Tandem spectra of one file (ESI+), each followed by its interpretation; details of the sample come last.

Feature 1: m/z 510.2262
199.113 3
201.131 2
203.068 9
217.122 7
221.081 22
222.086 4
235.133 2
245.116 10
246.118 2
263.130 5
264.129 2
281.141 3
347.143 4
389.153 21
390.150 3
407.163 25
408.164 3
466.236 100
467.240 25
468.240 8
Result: Precursor loses CO2 to 466.236. Candidate ion formulas, none certain: C24H36N3O7S+ 0.09. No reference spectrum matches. RT 2.8 min.

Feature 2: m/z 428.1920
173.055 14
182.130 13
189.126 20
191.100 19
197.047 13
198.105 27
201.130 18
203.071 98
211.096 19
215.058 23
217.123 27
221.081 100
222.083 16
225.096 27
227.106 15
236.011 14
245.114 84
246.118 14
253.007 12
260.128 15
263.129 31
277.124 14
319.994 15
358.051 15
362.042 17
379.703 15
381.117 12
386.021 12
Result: Ion formula probably C20H30NO9+. This scan alone may not settle the call. Estimated probability 0.88. RT 3.0 min.

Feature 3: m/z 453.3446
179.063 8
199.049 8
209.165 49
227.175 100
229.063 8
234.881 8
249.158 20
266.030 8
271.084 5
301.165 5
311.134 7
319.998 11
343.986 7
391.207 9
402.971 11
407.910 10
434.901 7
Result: Ion formula probably C24H45N4O4+. This scan alone may not settle the call. Estimated probability 0.69. RT 1.1 min.

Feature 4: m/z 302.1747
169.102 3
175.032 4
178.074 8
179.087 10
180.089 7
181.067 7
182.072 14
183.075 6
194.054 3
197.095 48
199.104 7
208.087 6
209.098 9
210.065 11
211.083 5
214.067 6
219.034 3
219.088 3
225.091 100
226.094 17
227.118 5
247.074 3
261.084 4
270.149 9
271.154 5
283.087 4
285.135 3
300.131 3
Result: Ion formula probably C18H24NO3+. This scan alone may not settle the call. Estimated probability 0.78. RT 3.4 min.

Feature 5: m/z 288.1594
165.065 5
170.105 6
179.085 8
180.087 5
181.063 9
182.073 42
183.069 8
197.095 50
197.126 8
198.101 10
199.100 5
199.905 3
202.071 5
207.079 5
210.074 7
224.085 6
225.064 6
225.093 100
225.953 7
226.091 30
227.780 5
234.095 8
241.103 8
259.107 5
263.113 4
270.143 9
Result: The ion is C17H22NO3+. This scan alone may not settle the call. RT 2.7 min.

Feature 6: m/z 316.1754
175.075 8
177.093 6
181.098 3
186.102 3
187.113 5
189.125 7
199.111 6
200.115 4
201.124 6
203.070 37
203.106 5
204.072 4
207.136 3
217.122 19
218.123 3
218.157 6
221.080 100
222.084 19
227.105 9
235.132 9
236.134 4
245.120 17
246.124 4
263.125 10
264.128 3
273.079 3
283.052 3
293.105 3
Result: Ion formula probably C15H26NO6+. Another ion of the same compound would help confirm this. Estimated probability 0.84. RT 3.3 min.

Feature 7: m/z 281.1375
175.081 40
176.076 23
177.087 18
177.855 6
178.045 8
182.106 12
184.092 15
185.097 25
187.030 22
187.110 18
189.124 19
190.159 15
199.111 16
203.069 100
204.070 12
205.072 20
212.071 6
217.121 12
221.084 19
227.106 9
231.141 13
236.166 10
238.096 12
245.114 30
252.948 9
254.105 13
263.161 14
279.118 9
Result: Precursor loses CH2O2 + H2O to 217.121. The ion is C15H21O5+. Some main peaks are unassigned, so the spectrum may be mixed. RT 3.3 min.

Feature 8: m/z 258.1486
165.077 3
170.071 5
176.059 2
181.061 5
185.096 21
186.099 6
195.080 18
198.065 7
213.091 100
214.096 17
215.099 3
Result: Precursor loses C2H7N to 213.091. Candidate ion formulas, none certain: C16H20NO2+ 0.70. If right, neutral C16H19NO2, [M+H]+. Under C16H20NO2+: fragment formulas: 213.091 C14H13O2+, 195.080 C14H11O+, 185.096 C13H13O+. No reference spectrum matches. RT 3.0 min.

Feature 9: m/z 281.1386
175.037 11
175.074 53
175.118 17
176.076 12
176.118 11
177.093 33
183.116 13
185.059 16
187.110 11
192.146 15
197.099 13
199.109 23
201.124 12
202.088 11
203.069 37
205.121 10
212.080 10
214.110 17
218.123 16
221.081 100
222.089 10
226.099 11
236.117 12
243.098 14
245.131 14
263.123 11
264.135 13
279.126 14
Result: Fragments: 221.081 C12H13O4+, 185.059 C12H9O2+, 183.116 C14H15+. The ion is C15H21O5+. Some main peaks are unassigned, so the spectrum may be mixed. RT 3.3 min.

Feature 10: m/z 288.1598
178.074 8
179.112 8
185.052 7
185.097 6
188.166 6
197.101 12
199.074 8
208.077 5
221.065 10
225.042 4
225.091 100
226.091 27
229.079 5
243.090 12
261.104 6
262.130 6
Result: Ion formula probably C17H22NO3+. This scan alone may not settle the call. Estimated probability 0.80. RT 2.6 min.

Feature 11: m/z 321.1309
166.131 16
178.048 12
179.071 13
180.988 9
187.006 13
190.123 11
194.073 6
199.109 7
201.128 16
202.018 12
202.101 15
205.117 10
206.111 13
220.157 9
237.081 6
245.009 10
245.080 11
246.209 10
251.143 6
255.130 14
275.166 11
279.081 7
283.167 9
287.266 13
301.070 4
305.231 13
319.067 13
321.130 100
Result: The ion is C15H22NaO6+. Another ion of the same compound would help confirm this. RT 3.3 min.

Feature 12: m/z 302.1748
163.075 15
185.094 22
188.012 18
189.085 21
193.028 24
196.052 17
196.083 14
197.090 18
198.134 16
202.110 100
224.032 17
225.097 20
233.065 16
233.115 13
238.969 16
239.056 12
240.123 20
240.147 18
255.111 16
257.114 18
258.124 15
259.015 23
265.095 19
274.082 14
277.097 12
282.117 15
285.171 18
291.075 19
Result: Ion formula probably C18H24NO3+. Some main peaks are unassigned, so the spectrum may be mixed. RT 3.2 min.

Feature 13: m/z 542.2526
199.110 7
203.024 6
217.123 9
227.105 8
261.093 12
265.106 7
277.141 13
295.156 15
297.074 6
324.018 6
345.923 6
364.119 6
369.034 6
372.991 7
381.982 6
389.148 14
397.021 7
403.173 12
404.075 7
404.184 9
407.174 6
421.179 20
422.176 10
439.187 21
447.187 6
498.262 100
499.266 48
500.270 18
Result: Precursor loses CO2 to 498.262. No confident formula. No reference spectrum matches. RT 2.6 min.

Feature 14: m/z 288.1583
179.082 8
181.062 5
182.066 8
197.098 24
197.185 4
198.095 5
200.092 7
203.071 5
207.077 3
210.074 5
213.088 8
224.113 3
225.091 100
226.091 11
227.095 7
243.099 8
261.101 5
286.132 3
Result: Ion formula probably C17H22NO3+. This scan alone may not settle the call. Estimated probability 0.90. RT 2.7 min.

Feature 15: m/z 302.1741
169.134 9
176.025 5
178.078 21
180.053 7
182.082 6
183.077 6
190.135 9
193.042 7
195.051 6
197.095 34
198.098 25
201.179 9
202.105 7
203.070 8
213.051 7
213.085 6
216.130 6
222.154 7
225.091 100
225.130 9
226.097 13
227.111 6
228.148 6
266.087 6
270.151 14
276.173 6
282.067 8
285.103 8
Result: Ion formula probably C18H24NO3+. Estimated probability 0.80. RT 3.4 min.

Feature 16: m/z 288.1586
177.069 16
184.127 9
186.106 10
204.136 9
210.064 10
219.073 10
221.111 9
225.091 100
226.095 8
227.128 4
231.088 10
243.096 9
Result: Ion formula probably C17H22NO3+. Estimated probability 0.81. RT 2.5 min.

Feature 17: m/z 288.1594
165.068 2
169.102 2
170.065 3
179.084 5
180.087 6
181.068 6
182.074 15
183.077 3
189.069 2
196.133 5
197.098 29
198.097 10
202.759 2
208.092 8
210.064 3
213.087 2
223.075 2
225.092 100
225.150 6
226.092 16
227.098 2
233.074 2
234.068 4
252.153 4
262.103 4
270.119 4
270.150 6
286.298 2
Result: The ion is C17H22NO3+. This scan alone may not settle the call. RT 2.7 min.

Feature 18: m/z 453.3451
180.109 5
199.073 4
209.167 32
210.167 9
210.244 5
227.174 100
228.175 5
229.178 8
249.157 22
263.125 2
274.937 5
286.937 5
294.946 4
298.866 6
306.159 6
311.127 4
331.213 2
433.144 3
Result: Ion formula probably C24H45N4O4+. This scan alone may not settle the call. Estimated probability 0.66. RT 1.1 min.

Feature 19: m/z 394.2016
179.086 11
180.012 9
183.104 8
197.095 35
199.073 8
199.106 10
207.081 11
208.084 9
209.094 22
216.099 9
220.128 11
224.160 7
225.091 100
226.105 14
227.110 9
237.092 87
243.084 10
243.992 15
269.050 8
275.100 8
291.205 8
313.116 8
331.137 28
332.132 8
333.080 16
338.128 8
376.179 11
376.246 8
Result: Ion formula probably C24H28NO4+. This scan alone may not settle the call. Estimated probability 0.83. RT 3.5 min.

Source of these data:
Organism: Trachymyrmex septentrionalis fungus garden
Mass spectrometer: maXis
Sample: extract: dichloromethane/methanol; material: fungus garden; method: C18 reversed phase, ESI, maXis Q-TOF
Project: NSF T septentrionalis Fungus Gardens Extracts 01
